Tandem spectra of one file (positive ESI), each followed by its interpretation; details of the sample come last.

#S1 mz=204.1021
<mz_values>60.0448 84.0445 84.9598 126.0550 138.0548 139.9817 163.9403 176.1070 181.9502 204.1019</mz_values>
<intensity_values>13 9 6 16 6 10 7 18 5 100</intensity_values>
<label>"C2H6NO+" "C4H6NO+" "" "C6H8NO2+ loss of C6H6" "C7H8NO2+ loss of C5H6" "" "" "C11H14NO+ loss of CO" "" "precursor"</label>
Ion formula probably C12H14NO2+. The call may need more than this one scan. Observed at 1.6 min.

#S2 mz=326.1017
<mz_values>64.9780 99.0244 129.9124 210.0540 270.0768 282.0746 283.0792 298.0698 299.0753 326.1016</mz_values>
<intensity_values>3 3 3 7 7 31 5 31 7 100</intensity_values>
<label>"" "" "" "C13H8NO2+" "C15H12NO4+ loss of C3H4O" "C16H12NO4+ loss of C2H4O" "" "C16H12NO5+ loss of C2H4" "" "precursor"</label>
Ion formula C18H16NO5+; adduct and structure open. This scan alone may not settle the call. Observed at 2.2 min.

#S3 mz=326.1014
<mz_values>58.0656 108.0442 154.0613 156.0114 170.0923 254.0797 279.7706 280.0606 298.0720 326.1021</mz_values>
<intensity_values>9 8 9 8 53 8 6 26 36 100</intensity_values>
<label>"C3H8N+" "C6H6NO+" "" "" "" "C15H12NO3+ loss of C3H4O2" "" "C16H10NO4+ loss of C2H6O" "C16H12NO5+ loss of C2H4" "precursor"</label>
Ion formula probably C18H16NO5+. Possibly formed in the source. Observed at 2.7 min.

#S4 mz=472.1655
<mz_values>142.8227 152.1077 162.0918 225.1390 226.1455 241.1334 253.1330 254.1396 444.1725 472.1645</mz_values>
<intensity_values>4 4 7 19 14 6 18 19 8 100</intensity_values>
Precursor loses CO to 444.1725. Fragments with one fitting formula: 152.1077 C9H14NO+. Observed at 2.9 min.

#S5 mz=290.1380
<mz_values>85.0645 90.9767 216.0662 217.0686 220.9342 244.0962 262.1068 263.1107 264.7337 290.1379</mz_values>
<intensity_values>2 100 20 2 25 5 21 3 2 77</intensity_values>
Ion C16H20NO4+, likely [M+H]+ of C16H19NO4; structure open. Much of the strong signal is not assigned to this ion. Observed at 4.2 min.

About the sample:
Sample origin: Mus musculus
Acquired on: Q Exactive
Preparation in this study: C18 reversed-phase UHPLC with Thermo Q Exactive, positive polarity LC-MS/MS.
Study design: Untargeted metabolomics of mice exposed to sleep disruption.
Sample: run type: standard; strain: C57BL/6N; method: C18 reversed-phase UHPLC, positive mode, Q Exactive; material: standard mix
Project: ONR MouseStudy
Tags: Sleep disruption
